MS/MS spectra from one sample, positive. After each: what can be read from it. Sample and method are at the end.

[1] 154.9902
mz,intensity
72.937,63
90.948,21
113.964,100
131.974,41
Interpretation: Reads as inorganic or metal-containing ion. tR 5.1 min.

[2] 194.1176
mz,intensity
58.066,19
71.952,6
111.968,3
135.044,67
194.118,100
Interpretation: Peaks explained: 135.044 C8H7O2+, 58.066 C3H8N+. Tentatively (4-carboxyphenyl)methyl-trimethylazanium, C[N+](C)(C)Cc1ccc(C(=O)O)cc1 (C11H16NO2, [M]+). tR 5.2 min.
Structure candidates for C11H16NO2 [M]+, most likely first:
  0.58 (4-carboxyphenyl)methyl-trimethylazanium, C[N+](C)(C)Cc1ccc(C(=O)O)cc1
  0.06 (3-carboxyphenyl)methyl-trimethylazanium, C[N+](C)(C)Cc1cccc(C(=O)O)c1
  0.36 not listed

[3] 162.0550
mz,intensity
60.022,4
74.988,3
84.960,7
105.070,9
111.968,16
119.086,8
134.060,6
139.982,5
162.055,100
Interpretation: Likely formula C9H7NO2 ([M+H]+, ion C9H8NO2+). tR 5.2 min.

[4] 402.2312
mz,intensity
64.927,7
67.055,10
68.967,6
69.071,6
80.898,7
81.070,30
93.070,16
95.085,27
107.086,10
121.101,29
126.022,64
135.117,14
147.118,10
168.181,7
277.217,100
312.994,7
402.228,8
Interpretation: Fragments: 277.217 C18H29O2+, 126.022 C2H8NO3S+, 121.101 C9H13+, 81.070 C6H9+. Tentatively the lipid FA 18:3;O amide of taurine (C20H35NO5S, [M+H]+). tR 5.2 min.

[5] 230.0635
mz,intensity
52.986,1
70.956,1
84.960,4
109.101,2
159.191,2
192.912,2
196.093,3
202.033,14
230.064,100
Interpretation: Ion formula C13H12NOS+; adduct and structure open. This scan alone may not settle the call. tR 5.2 min.
Structure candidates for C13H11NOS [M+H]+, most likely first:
  0.12 CCN1C(=O)c2cccc3c(S)ccc1c23 (in silico)
  0.88 not listed

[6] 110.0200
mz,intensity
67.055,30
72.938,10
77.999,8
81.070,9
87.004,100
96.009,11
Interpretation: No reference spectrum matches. No confident formula. tR 5.3 min.

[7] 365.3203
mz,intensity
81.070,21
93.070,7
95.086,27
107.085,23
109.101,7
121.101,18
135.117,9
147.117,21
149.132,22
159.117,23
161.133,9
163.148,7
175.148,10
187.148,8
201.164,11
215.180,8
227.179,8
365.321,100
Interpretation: Main product ions: 159.117 C12H15+, 149.132 C11H17+, 107.085 C8H11+, 95.086 C7H11+. Best ion formula, uncertain: C27H41+. tR 5.3 min.

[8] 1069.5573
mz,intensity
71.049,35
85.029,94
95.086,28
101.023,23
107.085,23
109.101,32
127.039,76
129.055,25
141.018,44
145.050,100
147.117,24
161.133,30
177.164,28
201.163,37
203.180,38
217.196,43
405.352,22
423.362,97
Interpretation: Peaks explained: 423.362 C30H47O+, 145.050 C6H9O4+, 85.029 C4H5O2+. [M+H]+ of C54H84O21; probably Soyasaponin bg, CC1=C(O)C(=O)CC(OC2CC(C)(C)CC3C4=CCC5C6(C)CCC(OC7OC(C(=O)O)C(O)C(O)C7OC7OC(CO)C(O)C(O)C7OC7OC(C)C(O)C(O)C7O)C(C)(CO)C6CCC5(C)C4(C)CCC23C)O1 or a near isomer. tR 5.3 min.
Structure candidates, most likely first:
  0.21 Soyasaponin bg, CC1=C(O)C(=O)CC(OC2CC(C)(C)CC3C4=CCC5C6(C)CCC(OC7OC(C(=O)O)C(O)C(O)C7OC7OC(CO)C(O)C(O)C7OC7OC(C)C(O)C(O)C7O)C(C)(CO)C6CCC5(C)C4(C)CCC23C)O1 as [M+H]+
  0.03 Primulic acid, CC1OC(OC2C(OC3CCC4(C)C(CCC5(C)C4CC=C4C6CC(C)(C)CCC6(CO)C(O)CC45C)C3(C)C)OC(C(=O)O)C(OC3OC(COC4OC(CO)C(O)C(O)C4O)C(O)C(O)C3O)C2O)C(O)C(O)C1O as [M+H-2H2O]+
  0.76 not listed

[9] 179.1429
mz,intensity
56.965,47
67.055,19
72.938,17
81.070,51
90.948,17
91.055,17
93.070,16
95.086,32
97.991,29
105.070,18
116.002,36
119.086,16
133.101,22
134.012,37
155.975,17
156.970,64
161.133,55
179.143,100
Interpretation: Fragments: 161.133 C12H17+, 95.086 C7H11+, 81.070 C6H9+. Ion formula C12H19O+; adduct and structure open. tR 5.3 min.

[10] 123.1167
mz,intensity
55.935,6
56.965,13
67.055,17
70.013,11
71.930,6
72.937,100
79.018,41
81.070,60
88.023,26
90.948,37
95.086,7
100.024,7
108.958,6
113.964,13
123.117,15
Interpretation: Assigned ions: 95.086 C7H11+, 81.070 C6H9+, 67.055 C5H7+. Ion formula C9H15+; adduct and structure open. Some main peaks are unassigned, so the spectrum may be mixed. tR 5.3 min.

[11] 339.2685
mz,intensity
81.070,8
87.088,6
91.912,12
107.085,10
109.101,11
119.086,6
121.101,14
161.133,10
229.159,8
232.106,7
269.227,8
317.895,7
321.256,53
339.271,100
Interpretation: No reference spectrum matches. No confident formula. Small ions: 161.133 C12H17+, 121.101 C9H13+, 109.101 C8H13+, 107.085 C8H11+, 81.070 C6H9+. tR 5.4 min.

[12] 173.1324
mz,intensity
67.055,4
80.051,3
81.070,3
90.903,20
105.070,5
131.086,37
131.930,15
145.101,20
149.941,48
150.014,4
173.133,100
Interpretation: Peaks explained: 145.101 C11H13+, 131.086 C10H11+, 105.070 C8H9+, 81.070 C6H9+, 67.055 C5H7+. Ion formula C13H17+; adduct and structure open. tR 5.4 min.

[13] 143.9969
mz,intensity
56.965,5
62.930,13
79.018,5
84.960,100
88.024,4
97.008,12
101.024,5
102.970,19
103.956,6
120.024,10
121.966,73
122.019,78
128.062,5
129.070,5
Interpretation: Reads as inorganic or metal-containing ion. This scan alone may not settle the call. tR 5.4 min.

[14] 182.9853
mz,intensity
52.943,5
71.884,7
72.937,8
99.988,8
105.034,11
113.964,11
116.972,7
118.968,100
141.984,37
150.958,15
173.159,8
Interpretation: Reads as inorganic or metal-containing ion. tR 5.5 min.

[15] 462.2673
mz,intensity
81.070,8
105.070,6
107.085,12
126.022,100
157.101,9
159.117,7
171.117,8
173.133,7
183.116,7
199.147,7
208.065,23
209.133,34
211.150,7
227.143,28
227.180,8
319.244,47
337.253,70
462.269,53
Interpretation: Main product ions: 337.253 C24H33O+, 319.244 C24H31+, 209.133 C16H17+, 126.022 C2H8NO3S+. Best ion formula, uncertain: C26H40NO4S+. tR 5.5 min.

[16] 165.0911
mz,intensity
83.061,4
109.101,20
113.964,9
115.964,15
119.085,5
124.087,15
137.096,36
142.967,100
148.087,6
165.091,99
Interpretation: Main product ions: 137.096 C9H13O+, 119.085 C9H11+, 109.101 C8H13+. Ion formula C10H13O2+; adduct and structure open. tR 5.5 min.

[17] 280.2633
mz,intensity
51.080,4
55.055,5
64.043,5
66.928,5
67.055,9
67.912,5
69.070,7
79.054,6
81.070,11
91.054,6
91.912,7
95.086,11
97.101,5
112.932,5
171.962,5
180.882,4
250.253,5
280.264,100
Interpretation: Peaks explained: 95.086 C7H11+, 81.070 C6H9+. Likely formula C18H33NO ([M+H]+, ion C18H34NO+). tR 5.6 min.

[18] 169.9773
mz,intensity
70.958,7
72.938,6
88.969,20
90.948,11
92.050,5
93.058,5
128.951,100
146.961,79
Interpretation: Reads as inorganic or metal-containing ion. tR 5.6 min.

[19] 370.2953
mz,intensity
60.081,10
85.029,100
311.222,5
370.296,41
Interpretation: Assigned ions: 311.222 C18H31O4+, 85.029 C4H5O2+, 60.081 C3H10N+. Likely formula C21H40NO4 ([M]+, ion C21H40NO4+). Class: Fatty Acyls. tR 5.6 min.

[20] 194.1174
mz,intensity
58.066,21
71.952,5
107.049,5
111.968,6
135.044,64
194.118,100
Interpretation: Main product ions: 135.044 C8H7O2+, 58.066 C3H8N+. Tentatively (4-carboxyphenyl)methyl-trimethylazanium, C[N+](C)(C)Cc1ccc(C(=O)O)cc1 (C11H16NO2, [M]+). tR 5.7 min.
Structure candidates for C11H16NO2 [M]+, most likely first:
  0.58 (4-carboxyphenyl)methyl-trimethylazanium, C[N+](C)(C)Cc1ccc(C(=O)O)cc1
  0.06 (3-carboxyphenyl)methyl-trimethylazanium, C[N+](C)(C)Cc1cccc(C(=O)O)c1
  0.36 not listed

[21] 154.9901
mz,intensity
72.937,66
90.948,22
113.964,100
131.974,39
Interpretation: Reads as inorganic or metal-containing ion. tR 5.7 min.

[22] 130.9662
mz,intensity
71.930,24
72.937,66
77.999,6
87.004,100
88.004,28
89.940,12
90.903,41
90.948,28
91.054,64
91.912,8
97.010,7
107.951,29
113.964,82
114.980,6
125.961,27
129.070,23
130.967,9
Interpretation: Reads as inorganic or metal-containing ion. tR 5.7 min.

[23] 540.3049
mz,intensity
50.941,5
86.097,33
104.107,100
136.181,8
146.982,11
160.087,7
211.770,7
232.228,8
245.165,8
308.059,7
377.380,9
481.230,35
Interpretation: Fragments: 146.982 C2H5NaO4P+, 104.107 C5H14NO+, 86.097 C5H12N+. Likely formula C26H48NO7P ([M+Na]+, ion C26H48NNaO7P+). tR 5.7 min.

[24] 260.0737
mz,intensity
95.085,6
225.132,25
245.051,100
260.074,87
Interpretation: Best ion formula, uncertain: C14H14NO2S+. tR 5.7 min.

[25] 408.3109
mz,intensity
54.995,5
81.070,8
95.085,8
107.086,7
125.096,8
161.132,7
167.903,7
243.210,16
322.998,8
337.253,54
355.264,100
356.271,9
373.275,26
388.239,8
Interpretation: Main product ions: 373.275 C24H37O3+, 355.264 C24H35O2+, 337.253 C24H33O+. [M+NH4]+ of C24H38O4; a weak lead is 7alpha-hydroxy-3-oxo-5beta-cholan-24-oate, CC(CCC(=O)O)C1CCC2C3C(O)CC4CC(=O)CCC4(C)C3CCC12C or something close to it. Class: Steroids and steroid derivatives. tR 5.8 min.
Structure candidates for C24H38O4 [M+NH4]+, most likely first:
  0.30 Apocholic acid, CC(CCC(=O)O)C1CCC2=C3CCC4CC(O)CCC4(C)C3CC(O)C21C
  0.12 7alpha-hydroxy-3-oxo-5beta-cholan-24-oate, CC(CCC(=O)O)C1CCC2C3C(O)CC4CC(=O)CCC4(C)C3CCC12C
  0.58 not listed

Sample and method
Source: Mus musculus
MS platform: Q Exactive
Preparation in this study: Fecal pellets extracted in 50% methanol with bead homogenization, dried and resuspended in 50% methanol with sulfadimethoxine. Injected 5 uL on a C18 Kinetex column, water/acetonitrile with formic acid, Q Exactive positive mode DDA.
Run details: latitude and longitude as deposited: 40.10 N, 107.25 W; setting: normal light:dark cycle; social defeat: SD; strain: C57BL/6N; material: feces; treatment: heat-killed Mycobacterium vaccae immunization (vs vehicle); time: day -1; method: C18 reverse phase, positive mode, Q Exactive
Data set: ONR Primary - Stool
Keywords: GNPS, stool, sleep, metabolomics
